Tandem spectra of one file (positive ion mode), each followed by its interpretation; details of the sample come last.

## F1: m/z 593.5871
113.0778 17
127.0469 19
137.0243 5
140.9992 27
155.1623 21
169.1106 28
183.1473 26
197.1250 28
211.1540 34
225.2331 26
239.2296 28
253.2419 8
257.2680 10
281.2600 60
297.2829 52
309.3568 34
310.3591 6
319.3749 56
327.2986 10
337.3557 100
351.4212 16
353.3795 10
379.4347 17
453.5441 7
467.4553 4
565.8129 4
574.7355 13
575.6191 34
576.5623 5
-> Best ion formula, uncertain: C39H77O3+. A better scan would help confirm this. Some main peaks are unassigned, so the spectrum may be mixed. Observed at 4014 s.

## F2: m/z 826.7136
525.5234 5 C34H69O3+
551.6005 100
553.5178 59 C35H69O4+
767.6971 5
809.1257 7
809.7593 19
-> Ion formula C49H96NO8+; adduct and structure open. Likely class: Glycerolipids. A better scan would help confirm this. Estimated probability 0.94. Observed at 4016 s.

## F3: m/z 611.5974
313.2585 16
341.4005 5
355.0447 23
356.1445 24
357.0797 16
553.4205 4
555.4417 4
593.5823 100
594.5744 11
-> Best ion formula, uncertain: C39H79O4+. A better scan would help confirm this. Observed at 4015 s.

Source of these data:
Organism: Homo sapiens
Mass spectrometer: LTQ Orbitrap Velos
Material: Calu-3 2B4 cells
Method: lipidomics, positive mode
Time: 7 hours
Treatment: mock infection
Dataset: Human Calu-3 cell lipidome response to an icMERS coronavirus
